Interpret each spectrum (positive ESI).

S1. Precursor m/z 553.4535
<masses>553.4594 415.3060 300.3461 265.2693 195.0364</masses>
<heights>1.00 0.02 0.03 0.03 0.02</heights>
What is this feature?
Best ion formula, uncertain: C35H62NaO3+. Another ion of the same compound would help confirm this. Observed at 498 s.

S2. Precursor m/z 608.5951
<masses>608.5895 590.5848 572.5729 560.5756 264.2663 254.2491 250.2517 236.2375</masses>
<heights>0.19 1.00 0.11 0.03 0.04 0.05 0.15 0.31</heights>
<label>"" "C39H76NO2+" "C39H74NO+" "" "" "C16H32NO+" "C17H32N+" "C16H30N+"</label>
Annotation?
Tentatively the lipid Cer 39:1;O2 (C39H77NO3, [M+H]+). Observed at 500 s.

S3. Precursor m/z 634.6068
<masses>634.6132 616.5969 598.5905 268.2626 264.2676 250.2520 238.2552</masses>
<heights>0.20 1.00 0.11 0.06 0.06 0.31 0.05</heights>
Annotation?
Best ion formula, uncertain: C41H80NO3+. This scan alone may not settle the call. Observed at 500 s.

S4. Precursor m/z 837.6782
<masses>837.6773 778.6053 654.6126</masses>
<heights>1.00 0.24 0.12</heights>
<label>"C47H95N2NaO6P+ precursor" "C44H86NNaO6P+" ""</label>
Annotation?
Probably SM 42:1;O2, C47H95N2O6P, as [M+Na]+. Observed at 503 s.

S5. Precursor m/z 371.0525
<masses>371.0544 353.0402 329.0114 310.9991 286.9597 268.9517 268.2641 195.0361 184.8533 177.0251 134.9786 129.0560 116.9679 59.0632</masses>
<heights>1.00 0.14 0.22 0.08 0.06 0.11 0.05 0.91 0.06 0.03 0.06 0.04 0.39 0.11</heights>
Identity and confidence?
Likely metal adduct ion. Observed at 508 s.

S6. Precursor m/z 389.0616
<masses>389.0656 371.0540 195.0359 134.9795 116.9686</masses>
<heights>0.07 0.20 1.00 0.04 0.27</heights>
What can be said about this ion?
Possibly a dimer of the ion at 195.0359. Mass differences fit H2O to 371.0540. Formula: undetermined. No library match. Observed at 508 s.

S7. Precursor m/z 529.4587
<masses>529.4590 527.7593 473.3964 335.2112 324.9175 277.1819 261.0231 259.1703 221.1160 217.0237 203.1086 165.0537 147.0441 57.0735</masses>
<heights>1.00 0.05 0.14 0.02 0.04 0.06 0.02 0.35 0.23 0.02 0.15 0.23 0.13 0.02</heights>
<label>"C35H61O3+ precursor" "" "C31H53O3+" "" "" "C17H25O3+" "" "C17H23O2+" "C13H17O3+" "" "" "C9H9O3+" "C9H7O2+" ""</label>
Which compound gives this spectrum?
[M+H]+ of C35H60O3; a weak lead is CCCCCCCCCCCCCCCCCCOC(=O)C=Cc1cc(C(C)(C)C)c(O)c(C(C)(C)C)c1 or something close to it. Observed at 508 s.
Structure candidates for C35H60O3 [M+H]+, most likely first: CCCCCCCCCCCCCCCCCCOC(=O)C=Cc1cc(C(C)(C)C)c(O)c(C(C)(C)C)c1 (0.67); other (0.33)

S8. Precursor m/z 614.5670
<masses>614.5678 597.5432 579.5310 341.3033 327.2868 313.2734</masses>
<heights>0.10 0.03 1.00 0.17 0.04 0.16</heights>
<label>"C37H76NO5+ precursor" "" "C37H71O4+" "C21H41O3+" "" "C19H37O3+"</label>
Best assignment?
C37H76NO5+; most likely C37H72O5 as [M+NH4]+. No structure assigned. Observed at 509 s.

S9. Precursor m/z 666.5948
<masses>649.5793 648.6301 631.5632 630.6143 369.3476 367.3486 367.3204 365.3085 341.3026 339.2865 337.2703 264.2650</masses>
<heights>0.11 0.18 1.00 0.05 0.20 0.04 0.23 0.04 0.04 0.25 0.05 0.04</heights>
<label>"C41H77O5+" "" "C41H75O4+" "" "" "" "C23H43O3+" "" "" "" "" ""</label>
Which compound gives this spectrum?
Best ion formula, uncertain: C41H80NO5+. Observed at 518 s.

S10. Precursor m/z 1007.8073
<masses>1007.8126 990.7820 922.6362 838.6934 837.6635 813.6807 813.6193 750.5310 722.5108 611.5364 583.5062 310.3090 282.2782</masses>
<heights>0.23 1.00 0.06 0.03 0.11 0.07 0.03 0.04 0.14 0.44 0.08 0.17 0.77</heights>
<label>"C59H112N2O8P+ precursor" "C59H109NO8P+" "" "" "C49H92NO7P+•" "C47H94N2O6P+" "" "" "C41H73NO7P+" "" "" "C20H40NO+" "C18H36NO+"</label>
Best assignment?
Best ion formula, uncertain: C59H112N2O8P+. Observed at 520 s.
Structure candidates for C59H108NO8P [M+NH4]+, most likely first: CCCCCC=CCC=CCC=CCC=CCCCC(=O)OC(COC=CCCCCCCCCCCCCCCCC)COP(=O)(O)OCCNC(=O)CCCCCCCCCCCCCCC (0.27); CCC=CCC=CCC=CCC=CCC=CCCCCCCCCCCCCCCCCCCCCCC(=O)OCC(O)COP(=O)(O)OCCNC(=O)CCCCCCCCCCCCCCC (0.07); other (0.66)

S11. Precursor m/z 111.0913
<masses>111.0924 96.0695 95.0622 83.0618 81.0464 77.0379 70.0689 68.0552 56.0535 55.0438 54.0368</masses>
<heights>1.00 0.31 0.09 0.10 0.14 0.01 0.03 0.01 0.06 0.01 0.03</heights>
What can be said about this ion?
Best ion formula, uncertain: C6H11N2+. This spectrum alone may not be enough to confirm it. Observed at 523 s.

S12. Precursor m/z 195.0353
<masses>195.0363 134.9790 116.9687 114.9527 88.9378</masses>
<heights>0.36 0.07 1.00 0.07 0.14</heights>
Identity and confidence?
Likely inorganic or metal-containing ion. Observed at 523 s.

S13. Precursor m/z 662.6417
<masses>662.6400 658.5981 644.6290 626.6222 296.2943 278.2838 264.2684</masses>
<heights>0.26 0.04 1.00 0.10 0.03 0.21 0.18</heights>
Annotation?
Ion formula C43H84NO3+; adduct and structure open. Observed at 524 s.

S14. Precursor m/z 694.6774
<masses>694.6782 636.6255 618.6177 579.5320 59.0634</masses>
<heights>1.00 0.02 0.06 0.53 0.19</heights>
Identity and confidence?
Likely inorganic or metal-containing ion. Observed at 524 s.

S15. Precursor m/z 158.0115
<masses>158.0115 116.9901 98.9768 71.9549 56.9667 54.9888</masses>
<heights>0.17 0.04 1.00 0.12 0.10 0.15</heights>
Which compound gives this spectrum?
Likely inorganic or metal-containing ion. Observed at 525 s.

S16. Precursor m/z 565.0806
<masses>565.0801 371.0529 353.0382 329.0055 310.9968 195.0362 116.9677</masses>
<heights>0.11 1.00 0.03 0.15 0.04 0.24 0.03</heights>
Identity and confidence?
Formula candidates: C27H22N2O8PS+ (score 0.09, explains 96%). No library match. Observed at 526 s.

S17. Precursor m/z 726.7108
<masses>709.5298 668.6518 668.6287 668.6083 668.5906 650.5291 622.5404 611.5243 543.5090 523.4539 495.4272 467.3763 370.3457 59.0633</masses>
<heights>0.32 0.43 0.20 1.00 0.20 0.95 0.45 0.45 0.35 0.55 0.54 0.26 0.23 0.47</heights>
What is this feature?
Best ion formula, uncertain: C49H92NO2+. Observed at 526 s.

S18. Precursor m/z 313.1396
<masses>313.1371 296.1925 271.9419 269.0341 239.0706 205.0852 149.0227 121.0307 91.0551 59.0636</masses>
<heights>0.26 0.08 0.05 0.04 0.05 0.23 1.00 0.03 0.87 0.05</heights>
<label>"" "" "" "" "C15H11O3+" "C12H13O3+" "C8H5O3+" "" "C7H7+" ""</label>
Annotation?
Likely Benzyl butyl phthalate, CCCCOC(=O)c1ccccc1C(=O)OCc1ccccc1 or a close isomer (C19H20O4, [M+H]+). Observed at 529 s.
Structure candidates for C19H20O4 [M+H]+, most likely first: Benzyl butyl phthalate, CCCCOC(=O)c1ccccc1C(=O)OCc1ccccc1 (0.44); other (0.56)

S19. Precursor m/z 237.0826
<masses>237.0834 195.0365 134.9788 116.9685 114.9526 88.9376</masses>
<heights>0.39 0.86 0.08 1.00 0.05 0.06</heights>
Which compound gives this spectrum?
Reads as calcium adduct ion (CaC8H21O3S+). Observed at 531 s.

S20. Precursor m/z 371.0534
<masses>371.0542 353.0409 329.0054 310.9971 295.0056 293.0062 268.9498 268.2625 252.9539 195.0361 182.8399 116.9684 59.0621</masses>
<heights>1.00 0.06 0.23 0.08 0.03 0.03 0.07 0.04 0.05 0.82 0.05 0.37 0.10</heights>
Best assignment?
Likely metal adduct ion. Observed at 533 s.

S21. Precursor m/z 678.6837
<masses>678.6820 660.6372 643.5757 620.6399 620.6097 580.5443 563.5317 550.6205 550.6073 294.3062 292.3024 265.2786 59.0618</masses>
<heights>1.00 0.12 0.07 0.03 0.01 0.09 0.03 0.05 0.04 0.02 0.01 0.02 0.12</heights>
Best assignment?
Likely inorganic or metal-containing ion. This scan alone may not settle the call. Observed at 534 s.

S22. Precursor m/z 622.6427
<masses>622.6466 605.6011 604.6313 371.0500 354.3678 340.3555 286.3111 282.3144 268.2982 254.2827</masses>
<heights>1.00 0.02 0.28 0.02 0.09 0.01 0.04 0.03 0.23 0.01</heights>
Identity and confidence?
Best ion formula, uncertain: C41H84NO2+. This scan alone may not settle the call. Observed at 549 s.

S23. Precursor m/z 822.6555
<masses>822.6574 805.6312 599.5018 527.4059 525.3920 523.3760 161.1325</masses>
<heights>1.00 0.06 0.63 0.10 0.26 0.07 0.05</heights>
<label>"C52H88NO6+ precursor" "C52H85O6+" "C39H67O4+" "" "C34H53O4+" "C34H51O4+" "C12H17+"</label>
Annotation?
C52H88NO6+; most likely C52H84O6 as [M+NH4]+. No structure assigned. Class: Glycerolipids. Observed at 552 s.

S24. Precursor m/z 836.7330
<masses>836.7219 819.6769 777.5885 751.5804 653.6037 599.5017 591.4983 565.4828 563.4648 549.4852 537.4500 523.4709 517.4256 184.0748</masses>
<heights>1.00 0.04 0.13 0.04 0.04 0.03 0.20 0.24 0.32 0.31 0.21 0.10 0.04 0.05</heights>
<label>"" "" "" "" "C41H81O5+" "" "C37H67O5+" "C35H65O5+" "C35H63O5+" "C35H65O4+" "C33H61O5+" "C33H63O4+" "" "C12H10NO+"</label>
Annotation?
Best ion formula, uncertain: C51H98NO7+. Observed at 552 s.

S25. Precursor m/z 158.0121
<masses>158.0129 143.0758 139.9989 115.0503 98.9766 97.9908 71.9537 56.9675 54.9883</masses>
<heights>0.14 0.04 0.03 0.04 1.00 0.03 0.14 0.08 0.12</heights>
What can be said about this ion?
Likely inorganic or metal-containing ion. Observed at 553 s.

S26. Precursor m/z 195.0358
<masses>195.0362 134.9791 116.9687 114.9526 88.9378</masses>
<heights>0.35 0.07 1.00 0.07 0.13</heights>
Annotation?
Likely inorganic or metal-containing ion. Observed at 554 s.

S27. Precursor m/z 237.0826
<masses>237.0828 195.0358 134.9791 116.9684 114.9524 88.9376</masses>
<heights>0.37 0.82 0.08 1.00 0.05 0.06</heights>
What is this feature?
Reads as calcium adduct ion (CaC8H21O3S+). Observed at 554 s.

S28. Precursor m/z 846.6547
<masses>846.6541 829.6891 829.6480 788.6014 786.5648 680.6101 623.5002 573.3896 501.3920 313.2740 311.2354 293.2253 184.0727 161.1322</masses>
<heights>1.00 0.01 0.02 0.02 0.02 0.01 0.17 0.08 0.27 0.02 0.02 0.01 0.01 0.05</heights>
<label>"C52H89NNaO6+ precursor" "" "" "" "" "" "" "C36H54NaO4+" "" "C19H37O3+" "" "" "C10H11NNaO+" "C12H17+"</label>
Which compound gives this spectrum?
Best ion formula, uncertain: C52H89NNaO6+. Another ion of the same compound would help confirm this. Observed at 560 s.

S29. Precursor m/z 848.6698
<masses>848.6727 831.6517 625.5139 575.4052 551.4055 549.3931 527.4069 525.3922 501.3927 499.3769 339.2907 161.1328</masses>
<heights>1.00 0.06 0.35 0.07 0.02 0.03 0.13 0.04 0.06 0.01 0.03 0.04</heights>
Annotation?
Best ion formula, uncertain: C54H90NO6+. This scan alone may not settle the call. Observed at 560 s.

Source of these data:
Organism or sample type: Homo sapiens
Study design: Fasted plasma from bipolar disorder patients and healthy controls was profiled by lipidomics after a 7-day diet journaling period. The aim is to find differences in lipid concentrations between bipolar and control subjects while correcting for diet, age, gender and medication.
Method: positive mode QTOF
Material: fasted plasma
Clinical group: healthy control
Data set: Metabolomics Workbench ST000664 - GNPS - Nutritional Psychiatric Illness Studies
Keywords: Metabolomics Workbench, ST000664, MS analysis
